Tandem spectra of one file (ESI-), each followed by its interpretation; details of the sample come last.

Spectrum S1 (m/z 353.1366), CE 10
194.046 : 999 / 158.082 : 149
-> Candidate ion formulas, none certain: C16H21N2O7- 0.38.

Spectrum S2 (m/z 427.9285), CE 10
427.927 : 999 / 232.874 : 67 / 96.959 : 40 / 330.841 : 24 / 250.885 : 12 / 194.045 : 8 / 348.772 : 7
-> Likely inorganic or metal-containing ion.

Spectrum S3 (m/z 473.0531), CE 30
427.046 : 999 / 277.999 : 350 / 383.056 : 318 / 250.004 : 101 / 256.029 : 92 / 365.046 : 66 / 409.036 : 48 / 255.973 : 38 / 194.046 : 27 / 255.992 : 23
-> Candidate ion formulas, none certain: C13H17N2O17- 0.62; C17H17N2O12S- 0.22. Under C13H17N2O17-: main product ions: 427.046 C12H15N2O15-, 409.036 C12H13N2O14-, 383.056 C11H15N2O13-, 365.046 C11H13N2O12-, 277.999 C4H8NO13-, 256.029 C6H10NO10-, 250.004 C3H8NO12-. Losses from the precursor: CH2O2 to 427.046.

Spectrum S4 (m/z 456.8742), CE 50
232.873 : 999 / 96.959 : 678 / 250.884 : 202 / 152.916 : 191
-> Likely inorganic or metal-containing ion.

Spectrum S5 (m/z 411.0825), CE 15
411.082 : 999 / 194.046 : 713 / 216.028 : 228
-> Tentative composition C18H16N2NaO8-. Another ion of the same compound would help confirm this.
Peak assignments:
- 411.082 = C18H16N2NaO8- (precursor)
- 216.028 = C9H7NNaO4- loss of C9H9NO4
- 194.046 = C9H8NO4-

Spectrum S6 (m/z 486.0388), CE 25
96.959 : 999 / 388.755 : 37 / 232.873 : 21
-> Likely inorganic or metal-containing ion.

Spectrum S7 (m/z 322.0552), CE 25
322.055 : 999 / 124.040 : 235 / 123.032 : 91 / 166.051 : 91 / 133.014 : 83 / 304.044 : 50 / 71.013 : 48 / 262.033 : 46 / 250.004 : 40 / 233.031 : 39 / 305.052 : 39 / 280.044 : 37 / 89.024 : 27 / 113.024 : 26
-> Losses from the precursor: H2O to 304.044, C2H2O to 280.044, C2H4O2 to 262.033. Small ions: 113.024 C5H5O3-, 89.024 C3H5O3-, 71.013 C3H3O2-.

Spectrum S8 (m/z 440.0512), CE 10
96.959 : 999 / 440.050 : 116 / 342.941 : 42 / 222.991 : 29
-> Likely inorganic or metal-containing ion. This scan alone may not settle the call.

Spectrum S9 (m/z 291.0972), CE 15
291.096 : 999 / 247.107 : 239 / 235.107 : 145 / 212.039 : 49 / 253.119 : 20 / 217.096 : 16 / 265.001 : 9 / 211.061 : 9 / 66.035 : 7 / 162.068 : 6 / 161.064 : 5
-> C12H16N2NaO5-; most likely C12H18N2O5 as [M+Na-2H]-. No structure assigned. Another ion of the same compound would help confirm this.
Peak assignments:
- 291.096 = C12H16N2NaO5- (precursor)
- 247.107 = C11H16N2NaO3- loss of CO2
- 235.107 = C10H16N2NaO3- loss of C2O2
- 217.096 = C10H14N2NaO2- loss of C2H2O3

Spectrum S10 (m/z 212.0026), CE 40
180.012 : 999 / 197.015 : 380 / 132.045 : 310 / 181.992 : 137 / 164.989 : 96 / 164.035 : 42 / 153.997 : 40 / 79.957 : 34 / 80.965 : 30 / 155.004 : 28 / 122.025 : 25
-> C8H6NO4S-; most likely C8H7NO4S as [M-H]-. No structure assigned.

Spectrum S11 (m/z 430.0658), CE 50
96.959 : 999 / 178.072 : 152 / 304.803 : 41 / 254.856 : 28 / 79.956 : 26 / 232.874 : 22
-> Likely inorganic or metal-containing ion.

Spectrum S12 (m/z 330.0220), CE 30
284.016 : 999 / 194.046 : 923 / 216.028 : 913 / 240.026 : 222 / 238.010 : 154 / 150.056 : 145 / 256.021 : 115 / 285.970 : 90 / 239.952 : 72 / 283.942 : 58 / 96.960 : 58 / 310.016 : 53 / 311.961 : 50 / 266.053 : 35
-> Candidate ion formulas, none certain: C10H8N3O10- 0.68; C11H12N3O5S2- 0.19. Under C10H8N3O10-: assigned ions: 284.016 C9H6N3O8-, 256.021 C8H6N3O7-, 240.026 C8H6N3O6-, 194.046 C9H8NO4-, 150.056 C8H8NO2-. Losses from the precursor: CH2O2 to 284.016, C2H2O3 to 256.021.

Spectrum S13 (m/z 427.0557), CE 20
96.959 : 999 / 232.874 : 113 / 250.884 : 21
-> Likely inorganic or metal-containing ion.

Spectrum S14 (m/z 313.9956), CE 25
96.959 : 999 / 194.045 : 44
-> Likely inorganic or metal-containing ion.

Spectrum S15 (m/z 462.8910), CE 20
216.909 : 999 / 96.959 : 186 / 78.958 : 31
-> Likely inorganic or metal-containing ion.

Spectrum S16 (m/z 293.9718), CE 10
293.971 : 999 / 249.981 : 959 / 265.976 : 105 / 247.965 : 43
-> Likely inorganic or metal-containing ion.

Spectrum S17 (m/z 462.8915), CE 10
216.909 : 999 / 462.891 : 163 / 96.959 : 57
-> Likely inorganic or metal-containing ion.

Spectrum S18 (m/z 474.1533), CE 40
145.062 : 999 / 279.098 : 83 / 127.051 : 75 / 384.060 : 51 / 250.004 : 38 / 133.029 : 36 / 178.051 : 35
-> Candidate ion formulas, none certain: C22H24N3O9- 0.25.

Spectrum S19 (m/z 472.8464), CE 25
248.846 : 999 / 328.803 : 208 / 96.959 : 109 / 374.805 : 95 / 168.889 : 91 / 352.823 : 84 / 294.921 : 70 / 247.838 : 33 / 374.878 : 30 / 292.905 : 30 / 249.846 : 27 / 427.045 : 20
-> Likely inorganic or metal-containing ion.

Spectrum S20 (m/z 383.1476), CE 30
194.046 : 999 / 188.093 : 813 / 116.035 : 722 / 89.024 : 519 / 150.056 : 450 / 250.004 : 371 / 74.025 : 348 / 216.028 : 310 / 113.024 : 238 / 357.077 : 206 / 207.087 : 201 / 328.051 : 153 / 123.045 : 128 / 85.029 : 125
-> Candidate ion formulas, none certain: C17H23N2O8- 0.24. Small ions: 116.035 C4H6NO3-, 113.024 C5H5O3-, 89.024 C3H5O3-, 85.029 C4H5O2-, 74.025 C2H4NO2-. Possible markers: 113.024 (hexuronic acid or hexose fragment), 89.024 (lactate), 74.025 (glycinate).

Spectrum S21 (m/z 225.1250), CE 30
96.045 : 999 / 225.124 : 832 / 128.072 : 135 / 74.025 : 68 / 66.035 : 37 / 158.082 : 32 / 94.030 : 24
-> Tentative composition C11H17N2O3-.
Peak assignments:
- 225.124 = C11H17N2O3- (precursor)
- 128.072 = C6H10NO2- loss of C5H7NO
- 96.045 = C5H6NO- loss of C6H11NO2
- 74.025 = C2H4NO2- loss of C9H13NO

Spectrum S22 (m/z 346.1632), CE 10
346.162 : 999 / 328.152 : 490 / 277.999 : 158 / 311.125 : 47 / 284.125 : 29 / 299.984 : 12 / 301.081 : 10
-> C14H24N3O7-; most likely C14H25N3O7 as [M-H]-. No structure assigned. Class: Polypeptides. This scan alone may not settle the call.
Ranked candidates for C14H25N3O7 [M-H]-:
- Asp-Ile-Thr, CCC(C)C(NC(=O)C(N)CC(=O)O)C(=O)NC(C(=O)O)C(C)O (0.15)
- Asp-Leu-Thr, CC(C)CC(NC(=O)C(N)CC(=O)O)C(=O)NC(C(=O)O)C(C)O (0.14)
- none of these (0.71)
Peak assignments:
- 346.162 = C14H24N3O7- (precursor)
- 328.152 = C14H22N3O6- loss of H2O
- 311.125 = C14H19N2O6- loss of H2O + NH3
- 284.125 = C12H18N3O5- loss of C2H6O2

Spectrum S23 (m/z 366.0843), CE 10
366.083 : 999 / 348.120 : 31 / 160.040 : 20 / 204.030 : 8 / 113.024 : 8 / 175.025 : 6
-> C16H16NO9-; most likely C16H17NO9 as [M-H]-. No structure assigned.
Ranked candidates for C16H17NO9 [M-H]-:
- Xanthurenate-8-O-glucoside, O=C(O)c1cc(O)c2cccc(OC3OC(CO)C(O)C(O)C3O)c2n1 (0.24)
- Zeanoside B, O=C(O)c1cc(=O)[nH]c2c(OC3OC(CO)C(O)C(O)C3O)cccc12 (0.07)
- O=C(O)c1cc(OC2OC(CO)C(O)C(O)C2O)c2cccc(O)c2n1 (0.03)
- none of these (0.66)
Peak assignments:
- 366.083 = C16H16NO9- (precursor)
- 204.030 = C10H6NO4- loss of C6H10O5
- 175.025 = C6H7O6- loss of C10H9NO3
- 160.040 = C9H6NO2-
- 113.024 = C5H5O3-

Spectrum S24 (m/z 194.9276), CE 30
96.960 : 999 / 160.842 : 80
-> Likely inorganic or metal-containing ion.

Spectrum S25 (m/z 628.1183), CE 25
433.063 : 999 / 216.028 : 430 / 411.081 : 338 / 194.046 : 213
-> Candidate ion formulas, none certain: C25H26NO18- 0.10.

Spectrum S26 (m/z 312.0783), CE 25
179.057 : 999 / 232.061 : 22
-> Tentative composition C11H14N5O4S-.
Peak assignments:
- 179.057 = C7H7N4O2- loss of C4H7NO2S

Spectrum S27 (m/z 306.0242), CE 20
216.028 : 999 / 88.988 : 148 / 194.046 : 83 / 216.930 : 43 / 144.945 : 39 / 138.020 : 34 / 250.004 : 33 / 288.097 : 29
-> Candidate ion formulas, none certain: C13H8NO8- 0.12.

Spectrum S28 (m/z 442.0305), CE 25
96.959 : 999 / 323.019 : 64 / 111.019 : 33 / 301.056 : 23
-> Likely inorganic or metal-containing ion.

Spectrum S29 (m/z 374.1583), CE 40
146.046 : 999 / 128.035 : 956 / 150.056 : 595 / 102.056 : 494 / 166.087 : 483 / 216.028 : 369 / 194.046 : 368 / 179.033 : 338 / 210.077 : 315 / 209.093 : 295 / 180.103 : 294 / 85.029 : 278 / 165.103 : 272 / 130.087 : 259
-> Candidate ion formulas, none certain: C15H24N3O8- 0.23. Small ions: 128.035 C5H6NO3-, 102.056 C4H8NO2-, 85.029 C4H5O2-.

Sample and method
Study organism: Homo sapiens
Title: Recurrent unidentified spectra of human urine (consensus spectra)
